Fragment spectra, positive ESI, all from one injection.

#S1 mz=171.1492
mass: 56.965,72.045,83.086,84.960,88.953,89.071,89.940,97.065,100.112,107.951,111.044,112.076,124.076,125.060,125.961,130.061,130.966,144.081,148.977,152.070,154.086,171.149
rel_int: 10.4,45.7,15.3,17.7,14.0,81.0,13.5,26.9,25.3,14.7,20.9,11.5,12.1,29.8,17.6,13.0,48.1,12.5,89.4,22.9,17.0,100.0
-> Ion C9H19N2O+, likely [M+H]+ of C9H18N2O; structure open. Much of the strong signal is not assigned to this ion. Retention 57 s.

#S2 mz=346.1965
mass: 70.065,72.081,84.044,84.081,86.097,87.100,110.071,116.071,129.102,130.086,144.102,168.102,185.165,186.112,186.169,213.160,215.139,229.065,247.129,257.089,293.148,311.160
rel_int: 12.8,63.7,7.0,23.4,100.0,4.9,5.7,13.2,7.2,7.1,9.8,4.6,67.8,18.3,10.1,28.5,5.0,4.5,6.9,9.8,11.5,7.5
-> Ion C15H28N3O6+, likely [M+H]+ of C15H27N3O6; structure open. Class: Polypeptides. Confidence 0.96. Retention 40 s.
Ranked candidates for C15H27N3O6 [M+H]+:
- 11% Val-Leu-Asp, CC(C)CC(NC(=O)C(N)C(C)C)C(=O)NC(CC(=O)O)C(=O)O
- 5% Val-Ile-Asp, CCC(C)C(NC(=O)C(N)C(C)C)C(=O)NC(CC(=O)O)C(=O)O
- 3% Leu-Val-Asp, CC(C)CC(N)C(=O)NC(C(=O)NC(CC(=O)O)C(=O)O)C(C)C
- 81% not listed
Peak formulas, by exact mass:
- 70.065 = C4H8N+
- 72.081 = C4H10N+
- 84.044 = C4H6NO+
- 84.081 = C5H10N+
- 86.097 = C5H12N+
- 110.071 = C5H8N3+
- 116.071 = C5H10NO2+
- 129.102 = C6H13N2O+
- 130.086 = C6H12NO2+
- 144.102 = C7H14NO2+
- 168.102 = C9H14NO2+
- 185.165 = C10H21N2O+
- 186.112 = C9H16NO3+
- 213.160 = C11H21N2O2+
- 215.139 = C10H19N2O3+
- 247.129 = C10H19N2O5+ (C5H9NO lost)
- 293.148 = C15H21N2O4+ (2 H2O + NH3 lost)
- 311.160 = C15H23N2O5+ (H2O + NH3 lost)

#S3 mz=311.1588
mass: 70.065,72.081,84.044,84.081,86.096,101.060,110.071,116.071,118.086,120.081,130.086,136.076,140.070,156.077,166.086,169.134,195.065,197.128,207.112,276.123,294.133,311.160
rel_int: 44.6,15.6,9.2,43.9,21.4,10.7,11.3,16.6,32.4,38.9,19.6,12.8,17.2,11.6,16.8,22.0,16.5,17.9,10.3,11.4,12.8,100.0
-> Ion formula probably C15H23N2O5+. Confidence 0.74. Retention 54 s.
Peak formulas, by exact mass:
- 70.065 = C4H8N+
- 72.081 = C4H10N+
- 84.044 = C4H6NO+
- 84.081 = C5H10N+
- 86.096 = C5H12N+
- 101.060 = C5H9O2+
- 116.071 = C5H10NO2+
- 118.086 = C5H12NO2+
- 120.081 = C8H10N+
- 130.086 = C6H12NO2+
- 136.076 = C8H10NO+
- 140.070 = C7H10NO2+
- 166.086 = C9H12NO2+
- 169.134 = C9H17N2O+
- 195.065 = C10H11O4+
- 197.128 = C10H17N2O2+
- 207.112 = C11H15N2O2+
- 276.123 = C15H18NO4+ (H2O + NH3 lost)
- 294.133 = C15H20NO5+ (NH3 lost)
- 311.160 = precursor

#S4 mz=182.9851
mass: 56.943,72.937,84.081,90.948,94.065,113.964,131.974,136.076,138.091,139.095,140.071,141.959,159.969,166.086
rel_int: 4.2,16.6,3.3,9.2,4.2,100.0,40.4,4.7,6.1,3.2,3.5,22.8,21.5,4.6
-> Reads as inorganic or metal-containing ion. Confidence 0.80. Retention 46 s.

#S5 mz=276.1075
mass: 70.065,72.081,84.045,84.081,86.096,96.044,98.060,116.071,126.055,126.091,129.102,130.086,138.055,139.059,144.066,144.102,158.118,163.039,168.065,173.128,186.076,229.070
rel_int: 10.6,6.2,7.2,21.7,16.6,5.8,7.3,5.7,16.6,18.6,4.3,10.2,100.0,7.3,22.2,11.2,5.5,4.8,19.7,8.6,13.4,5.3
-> Composition C11H18NO7+; not identified further. Confidence 1.00. Retention 34 s.
Ranked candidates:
- 28% N-Acetylmuramic Acid, CC(=O)NC1C(O)OC(CO)C(O)C1OC(C)C(=O)O as [M+H-H2O]+
- 25% CC(O)=NC1C2OCC(O2)C(O)C1OC(C)C(=O)O as [M+H]+
- 23% C=CC(=O)N(C(C)=O)C1C(O)OC(CO)C(O)C1O as [M+H]+
- 24% not listed
Peak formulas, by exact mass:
- 70.065 = C4H8N+
- 72.081 = C4H10N+
- 84.045 = C4H6NO+
- 84.081 = C5H10N+
- 86.096 = C5H12N+
- 96.044 = C5H6NO+
- 98.060 = C5H8NO+
- 116.071 = C5H10NO2+
- 126.055 = C6H8NO2+
- 126.091 = C7H12NO+
- 130.086 = C6H12NO2+
- 138.055 = C7H8NO2+
- 144.066 = C6H10NO3+
- 144.102 = C7H14NO2+
- 158.118 = C8H16NO2+
- 163.039 = C9H7O3+
- 168.065 = C8H10NO3+
- 186.076 = C8H12NO4+ (C3H6O3 lost)
- 229.070 = C10H13O6+ (CH5NO lost)

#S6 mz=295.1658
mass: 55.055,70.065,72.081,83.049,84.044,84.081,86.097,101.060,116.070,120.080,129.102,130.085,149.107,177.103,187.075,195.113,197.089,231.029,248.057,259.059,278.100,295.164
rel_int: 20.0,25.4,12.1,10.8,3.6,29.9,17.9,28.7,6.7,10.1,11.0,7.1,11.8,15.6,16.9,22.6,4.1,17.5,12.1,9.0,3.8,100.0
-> Ion C15H23N2O4+, likely [M+H]+ of C15H22N2O4; structure open. A better scan would help confirm this. Confidence 0.72. Retention 50 s.
Peak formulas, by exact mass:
- 55.055 = C4H7+
- 70.065 = C4H8N+
- 72.081 = C4H10N+
- 83.049 = C5H7O+
- 84.044 = C4H6NO+
- 84.081 = C5H10N+
- 86.097 = C5H12N+
- 101.060 = C5H9O2+
- 116.070 = C5H10NO2+
- 120.080 = C8H10N+
- 129.102 = C6H13N2O+
- 149.107 = C9H13N2+
- 177.103 = C10H13N2O+
- 187.075 = C12H11O2+
- 195.113 = C10H15N2O2+
- 295.164 = precursor

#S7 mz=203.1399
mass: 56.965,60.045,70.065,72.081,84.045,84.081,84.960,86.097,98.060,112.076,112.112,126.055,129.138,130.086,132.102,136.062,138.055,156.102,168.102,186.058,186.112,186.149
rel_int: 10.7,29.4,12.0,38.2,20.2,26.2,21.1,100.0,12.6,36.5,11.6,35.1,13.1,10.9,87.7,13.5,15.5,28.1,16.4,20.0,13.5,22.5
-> Ion C9H19N2O3+, likely [M+H]+ of C9H18N2O3; structure open. Class: Carboxylic acids and derivatives. Confidence 0.80. Retention 52 s.
Ranked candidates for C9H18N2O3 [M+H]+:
- 5% 2-(3-aminopropanoylamino)-3-methylpentanoic acid, CCC(C)C(NC(=O)CCN)C(=O)O
- 4% Ala-Leu, CC(C)CC(NC(=O)C(C)N)C(=O)O
- 4% Ala-Ile, CCC(C)C(NC(=O)C(C)N)C(=O)O
- 87% not listed
Peak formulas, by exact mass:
- 60.045 = C2H6NO+
- 70.065 = C4H8N+
- 72.081 = C4H10N+
- 84.045 = C4H6NO+
- 84.081 = C5H10N+
- 86.097 = C5H12N+
- 98.060 = C5H8NO+
- 112.076 = C6H10NO+ (C3H9NO2 lost)
- 112.112 = C7H14N+ (C2H5NO3 lost)
- 126.055 = C6H8NO2+ (C3H11NO lost)
- 129.138 = C7H17N2+ (C2H2O3 lost)
- 130.086 = C6H12NO2+ (C3H7NO lost)
- 132.102 = C6H14NO2+ (C3H5NO lost)
- 156.102 = C8H14NO2+ (CH5NO lost)
- 168.102 = C9H14NO2+ (H2O + NH3 lost)
- 186.112 = C9H16NO3+ (NH3 lost)

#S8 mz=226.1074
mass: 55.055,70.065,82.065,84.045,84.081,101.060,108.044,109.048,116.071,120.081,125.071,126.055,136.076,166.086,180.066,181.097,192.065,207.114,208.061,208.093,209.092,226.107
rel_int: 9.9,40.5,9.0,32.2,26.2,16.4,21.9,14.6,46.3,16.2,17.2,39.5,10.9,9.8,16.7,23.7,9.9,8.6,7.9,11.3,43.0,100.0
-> Ion C11H16NO4+, likely [M+H]+ of C11H15NO4; structure open. Confidence 0.80. Retention 36 s.
Peak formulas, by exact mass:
- 55.055 = C4H7+
- 70.065 = C4H8N+
- 82.065 = C5H8N+
- 84.045 = C4H6NO+
- 84.081 = C5H10N+
- 101.060 = C5H9O2+
- 108.044 = C6H6NO+
- 116.071 = C5H10NO2+
- 120.081 = C8H10N+
- 126.055 = C6H8NO2+
- 136.076 = C8H10NO+ (C3H6O3 lost)
- 166.086 = C9H12NO2+ (C2H4O2 lost)
- 180.066 = C9H10NO3+ (C2H6O lost)
- 192.065 = C10H10NO3+ (CH6O lost)
- 226.107 = precursor

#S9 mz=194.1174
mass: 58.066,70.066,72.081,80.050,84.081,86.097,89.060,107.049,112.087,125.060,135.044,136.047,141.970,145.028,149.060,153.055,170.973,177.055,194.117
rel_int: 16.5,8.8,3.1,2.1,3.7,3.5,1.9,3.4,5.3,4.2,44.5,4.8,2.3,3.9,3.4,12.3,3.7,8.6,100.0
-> Ion C11H16NO2+, likely [M+H]+ of C11H15NO2; structure open. Confidence 0.85. Retention 57 s.
Peak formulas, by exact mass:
- 58.066 = C3H8N+
- 70.066 = C4H8N+
- 72.081 = C4H10N+
- 80.050 = C5H6N+
- 84.081 = C5H10N+
- 86.097 = C5H12N+
- 107.049 = C7H7O+ (C4H9NO lost)
- 125.060 = C7H9O2+ (C4H7N lost)
- 135.044 = C8H7O2+ (C3H9N lost)
- 149.060 = C9H9O2+ (C2H7N lost)
- 194.117 = precursor

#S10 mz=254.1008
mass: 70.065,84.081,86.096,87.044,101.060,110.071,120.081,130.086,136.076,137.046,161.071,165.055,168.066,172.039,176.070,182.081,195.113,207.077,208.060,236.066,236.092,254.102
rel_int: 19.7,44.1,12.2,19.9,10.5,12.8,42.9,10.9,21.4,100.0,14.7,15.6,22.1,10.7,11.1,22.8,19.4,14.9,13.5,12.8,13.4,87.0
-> Ion formula probably C12H16NO5+. A better scan would help confirm this. Confidence 0.79. Retention 29 s.
Peak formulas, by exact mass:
- 70.065 = C4H8N+
- 84.081 = C5H10N+
- 86.096 = C5H12N+
- 87.044 = C4H7O2+
- 101.060 = C5H9O2+
- 120.081 = C8H10N+
- 130.086 = C6H12NO2+
- 136.076 = C8H10NO+
- 165.055 = C9H9O3+ (C3H7NO2 lost)
- 168.066 = C8H10NO3+ (C4H6O2 lost)
- 172.039 = C10H6NO2+ (C2H10O3 lost)
- 176.070 = C10H10NO2+ (C2H6O3 lost)
- 182.081 = C9H12NO3+ (C3H4O2 lost)
- 208.060 = C10H10NO4+ (C2H6O lost)
- 236.092 = C12H14NO4+ (H2O lost)
- 254.102 = precursor

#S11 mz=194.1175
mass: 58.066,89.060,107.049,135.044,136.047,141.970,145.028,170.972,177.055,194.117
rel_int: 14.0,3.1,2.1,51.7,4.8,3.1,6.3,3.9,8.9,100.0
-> Tentatively (4-carboxyphenyl)methyl-trimethylazanium, C[N+](C)(C)Cc1ccc(C(=O)O)cc1 (C11H16NO2, [M]+). Confidence 0.54. Retention 13 s.
Ranked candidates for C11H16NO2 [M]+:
- 54% (4-carboxyphenyl)methyl-trimethylazanium, C[N+](C)(C)Cc1ccc(C(=O)O)cc1
- 6% (3-carboxyphenyl)methyl-trimethylazanium, C[N+](C)(C)Cc1cccc(C(=O)O)c1
- 40% not listed
Peak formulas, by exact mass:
- 58.066 = C3H8N+
- 107.049 = C7H7O+ (C4H9NO lost)
- 135.044 = C8H7O2+ (C3H9N lost)
- 194.117 = precursor

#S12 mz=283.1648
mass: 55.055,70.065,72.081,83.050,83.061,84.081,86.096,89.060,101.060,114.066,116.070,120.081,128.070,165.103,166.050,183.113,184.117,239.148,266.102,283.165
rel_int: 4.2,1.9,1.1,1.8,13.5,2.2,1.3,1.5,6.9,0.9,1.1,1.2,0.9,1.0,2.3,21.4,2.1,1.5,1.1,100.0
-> Ion formula probably C14H23N2O4+. Confidence 0.62. Retention 64 s.
Ranked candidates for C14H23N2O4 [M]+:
- 16% Cc1n(CCCCC(=O)O)cc[n+]1CCCCC(=O)O (in silico)
- 84% not listed
Peak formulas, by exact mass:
- 55.055 = C4H7+
- 70.065 = C4H8N+
- 72.081 = C4H10N+
- 83.050 = C5H7O+
- 83.061 = C4H7N2+
- 84.081 = C5H10N+
- 86.096 = C5H12N+
- 101.060 = C5H9O2+
- 116.070 = C5H10NO2+
- 120.081 = C8H10N+
- 128.070 = C6H10NO2+
- 165.103 = C9H13N2O+
- 166.050 = C8H8NO3+
- 183.113 = C9H15N2O2+
- 283.165 = precursor

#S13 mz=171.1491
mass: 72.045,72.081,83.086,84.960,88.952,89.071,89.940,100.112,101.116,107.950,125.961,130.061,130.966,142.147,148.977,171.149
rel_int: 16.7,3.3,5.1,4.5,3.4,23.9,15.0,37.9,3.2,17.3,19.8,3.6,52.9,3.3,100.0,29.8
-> Ion formula probably C9H19N2O+. Much of the strong signal is not assigned to this ion. Retention 3 s.

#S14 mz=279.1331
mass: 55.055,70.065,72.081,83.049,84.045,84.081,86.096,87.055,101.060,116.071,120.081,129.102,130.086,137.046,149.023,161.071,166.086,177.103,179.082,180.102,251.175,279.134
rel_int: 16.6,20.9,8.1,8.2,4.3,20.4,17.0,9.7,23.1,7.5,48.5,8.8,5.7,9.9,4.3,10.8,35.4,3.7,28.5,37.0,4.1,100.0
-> Ion formula probably C14H19N2O4+. Class: Carboxylic acids and derivatives. A better scan would help confirm this. Confidence 0.73. Retention 62 s.
Peak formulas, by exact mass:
- 55.055 = C4H7+
- 70.065 = C4H8N+
- 72.081 = C4H10N+
- 83.049 = C5H7O+
- 84.045 = C4H6NO+
- 84.081 = C5H10N+
- 86.096 = C5H12N+
- 87.055 = C3H7N2O+
- 101.060 = C5H9O2+
- 116.071 = C5H10NO2+
- 120.081 = C8H10N+
- 129.102 = C6H13N2O+
- 130.086 = C6H12NO2+
- 149.023 = C8H5O3+
- 161.071 = C9H9N2O+
- 166.086 = C9H12NO2+
- 177.103 = C10H13N2O+
- 179.082 = C9H11N2O2+
- 180.102 = C10H14NO2+ (C4H5NO2 lost)
- 279.134 = precursor

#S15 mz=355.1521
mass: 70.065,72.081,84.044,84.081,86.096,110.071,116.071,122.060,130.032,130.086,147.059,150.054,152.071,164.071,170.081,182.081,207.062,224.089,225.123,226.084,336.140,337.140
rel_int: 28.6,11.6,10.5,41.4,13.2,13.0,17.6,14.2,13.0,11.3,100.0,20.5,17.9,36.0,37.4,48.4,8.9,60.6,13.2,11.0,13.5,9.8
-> Ion formula probably C16H23N2O7+. A better scan would help confirm this. Confidence 0.62. Retention 43 s.
Peak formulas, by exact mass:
- 70.065 = C4H8N+
- 72.081 = C4H10N+
- 84.044 = C4H6NO+
- 84.081 = C5H10N+
- 86.096 = C5H12N+
- 116.071 = C5H10NO2+
- 122.060 = C7H8NO+
- 130.086 = C6H12NO2+
- 150.054 = C8H8NO2+
- 152.071 = C8H10NO2+
- 164.071 = C9H10NO2+
- 170.081 = C8H12NO3+
- 182.081 = C9H12NO3+
- 207.062 = C6H11N2O6+
- 225.123 = C11H17N2O3+
- 226.084 = C11H14O5+•
- 337.140 = C16H21N2O6+ (H2O lost)

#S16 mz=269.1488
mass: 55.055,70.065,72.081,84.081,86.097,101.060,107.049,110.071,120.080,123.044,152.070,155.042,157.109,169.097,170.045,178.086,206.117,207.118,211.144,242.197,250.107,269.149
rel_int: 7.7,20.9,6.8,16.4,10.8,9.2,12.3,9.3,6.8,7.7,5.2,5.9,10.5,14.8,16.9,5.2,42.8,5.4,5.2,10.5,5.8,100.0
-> Ion C13H21N2O4+, likely [M+H]+ of C13H20N2O4; structure open. Confidence 0.72. Retention 43 s.
Ranked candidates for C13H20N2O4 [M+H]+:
- 17% NCCCCNC(Cc1ccc(O)c(O)c1)C(=O)O (in silico)
- 5% C#CC1CCOC1C(=O)NCCCCC(N)C(=O)O
- 78% not listed
Peak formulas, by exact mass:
- 55.055 = C4H7+
- 70.065 = C4H8N+
- 72.081 = C4H10N+
- 84.081 = C5H10N+
- 86.097 = C5H12N+
- 101.060 = C5H9O2+
- 107.049 = C7H7O+
- 120.080 = C8H10N+
- 123.044 = C7H7O2+
- 152.070 = C8H10NO2+
- 169.097 = C8H13N2O2+
- 170.045 = C7H8NO4+ (C6H13N lost)
- 178.086 = C10H12NO2+ (C3H9NO2 lost)
- 206.117 = C12H16NO2+ (CH5NO2 lost)
- 211.144 = C11H19N2O2+ (C2H2O2 lost)
- 269.149 = precursor

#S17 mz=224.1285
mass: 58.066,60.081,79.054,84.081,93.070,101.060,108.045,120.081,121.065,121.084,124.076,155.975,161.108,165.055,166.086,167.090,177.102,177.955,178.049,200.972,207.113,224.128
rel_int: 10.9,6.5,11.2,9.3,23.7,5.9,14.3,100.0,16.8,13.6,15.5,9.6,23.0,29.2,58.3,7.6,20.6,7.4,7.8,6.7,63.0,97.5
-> Composition C12H18NO3+; not identified further. A better scan would help confirm this. Confidence 0.94. Retention 62 s.
Peak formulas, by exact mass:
- 58.066 = C3H8N+
- 60.081 = C3H10N+
- 79.054 = C6H7+
- 84.081 = C5H10N+
- 93.070 = C7H9+
- 101.060 = C5H9O2+
- 108.045 = C6H6NO+
- 120.081 = C8H10N+
- 121.065 = C8H9O+
- 124.076 = C7H10NO+
- 165.055 = C9H9O3+ (C3H9N lost)
- 166.086 = C9H12NO2+ (C3H6O lost)
- 224.128 = precursor

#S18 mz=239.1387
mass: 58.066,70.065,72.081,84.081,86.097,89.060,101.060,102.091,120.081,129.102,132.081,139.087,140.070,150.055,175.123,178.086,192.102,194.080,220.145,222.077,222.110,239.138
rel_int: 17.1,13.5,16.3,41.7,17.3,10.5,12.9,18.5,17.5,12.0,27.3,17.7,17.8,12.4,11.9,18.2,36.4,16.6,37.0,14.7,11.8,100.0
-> Ion C12H19N2O3+, likely [M+H]+ of C12H18N2O3; structure open. Confidence 0.76. Retention 39 s.
Peak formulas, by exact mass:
- 58.066 = C3H8N+
- 70.065 = C4H8N+
- 72.081 = C4H10N+
- 84.081 = C5H10N+
- 86.097 = C5H12N+
- 101.060 = C5H9O2+
- 102.091 = C5H12NO+
- 120.081 = C8H10N+
- 129.102 = C6H13N2O+
- 132.081 = C9H10N+
- 139.087 = C7H11N2O+
- 140.070 = C7H10NO2+ (C5H9NO lost)
- 150.055 = C8H8NO2+ (C4H11NO lost)
- 175.123 = C11H15N2+ (CH2O2 + H2O lost)
- 178.086 = C10H12NO2+ (C2H7NO lost)
- 192.102 = C11H14NO2+ (CH5NO lost)
- 194.080 = C10H12NO3+ (C2H7N lost)
- 239.138 = precursor

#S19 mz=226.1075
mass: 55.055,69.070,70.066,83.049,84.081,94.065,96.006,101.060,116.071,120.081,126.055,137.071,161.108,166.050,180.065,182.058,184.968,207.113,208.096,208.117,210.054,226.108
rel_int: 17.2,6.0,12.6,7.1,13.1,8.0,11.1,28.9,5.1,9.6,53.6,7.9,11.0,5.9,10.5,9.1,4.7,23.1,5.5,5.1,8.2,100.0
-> Ion C11H16NO4+, likely [M+H]+ of C11H15NO4; structure open. Confidence 0.82. Retention 57 s.
Peak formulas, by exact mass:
- 55.055 = C4H7+
- 69.070 = C5H9+
- 70.066 = C4H8N+
- 83.049 = C5H7O+
- 84.081 = C5H10N+
- 94.065 = C6H8N+
- 101.060 = C5H9O2+
- 116.071 = C5H10NO2+
- 120.081 = C8H10N+
- 126.055 = C6H8NO2+
- 166.050 = C8H8NO3+ (C3H8O lost)
- 180.065 = C9H10NO3+ (C2H6O lost)
- 182.058 = C9H10O4+•
- 208.096 = C11H14NO3+ (H2O lost)
- 226.108 = precursor

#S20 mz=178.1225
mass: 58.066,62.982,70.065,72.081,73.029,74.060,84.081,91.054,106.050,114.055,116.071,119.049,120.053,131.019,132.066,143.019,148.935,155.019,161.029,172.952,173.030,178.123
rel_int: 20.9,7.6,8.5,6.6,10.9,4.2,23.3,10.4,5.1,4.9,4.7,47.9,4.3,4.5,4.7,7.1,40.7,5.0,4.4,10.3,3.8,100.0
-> Ion C11H16NO+, likely [M+H]+ of C11H15NO; structure open. Confidence 0.86. Retention 15 s.
Peak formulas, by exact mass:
- 58.066 = C3H8N+
- 70.065 = C4H8N+
- 72.081 = C4H10N+
- 74.060 = C3H8NO+
- 84.081 = C5H10N+ (C6H6O lost)
- 91.054 = C7H7+ (C4H9NO lost)
- 119.049 = C8H7O+ (C3H9N lost)
- 178.123 = precursor

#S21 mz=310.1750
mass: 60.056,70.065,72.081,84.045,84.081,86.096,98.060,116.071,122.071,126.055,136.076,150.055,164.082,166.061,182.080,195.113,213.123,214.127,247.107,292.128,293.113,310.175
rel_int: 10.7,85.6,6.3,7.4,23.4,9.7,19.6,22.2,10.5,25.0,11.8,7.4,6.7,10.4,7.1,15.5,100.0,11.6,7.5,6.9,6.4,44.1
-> Tentatively Pro-Pro-Pro, O=C(O)C1CCCN1C(=O)C1CCCN1C(=O)C1CCCN1 or a related isomer (C15H23N3O4, [M+H]+). Class: Polypeptides. Confidence 0.70. Retention 27 s.
Ranked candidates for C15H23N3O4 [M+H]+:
- 70% Pro-Pro-Pro, O=C(O)C1CCCN1C(=O)C1CCCN1C(=O)C1CCCN1
- 30% not listed
Peak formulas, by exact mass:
- 70.065 = C4H8N+
- 72.081 = C4H10N+
- 84.045 = C4H6NO+
- 84.081 = C5H10N+
- 86.096 = C5H12N+
- 98.060 = C5H8NO+
- 116.071 = C5H10NO2+
- 122.071 = C6H8N3+
- 126.055 = C6H8NO2+
- 136.076 = C8H10NO+
- 150.055 = C8H8NO2+
- 164.082 = C8H10N3O+
- 166.061 = C7H8N3O2+
- 182.080 = C9H12NO3+
- 195.113 = C10H15N2O2+
- 213.123 = C10H17N2O3+ (C5H7NO lost)
- 247.107 = C13H15N2O3+ (C2H9NO lost)
- 310.175 = precursor

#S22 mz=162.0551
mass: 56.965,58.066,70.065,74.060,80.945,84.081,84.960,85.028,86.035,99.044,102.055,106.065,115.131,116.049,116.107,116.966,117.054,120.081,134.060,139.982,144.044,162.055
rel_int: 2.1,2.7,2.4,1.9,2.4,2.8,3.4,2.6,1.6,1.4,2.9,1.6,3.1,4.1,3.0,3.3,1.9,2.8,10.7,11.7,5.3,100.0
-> Ion C9H8NO2+, likely [M+H]+ of C9H7NO2; structure open. Retention 30 s.

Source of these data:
Organism or sample type: Mus musculus
MS platform: Q Exactive
Study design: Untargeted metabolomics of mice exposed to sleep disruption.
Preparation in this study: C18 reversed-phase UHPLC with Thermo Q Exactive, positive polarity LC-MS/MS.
Strain: C57BL/6N
Method: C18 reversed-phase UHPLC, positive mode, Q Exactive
Treatment: sleep disruption (group not specified)
Data set: ONR MouseStudy
Repository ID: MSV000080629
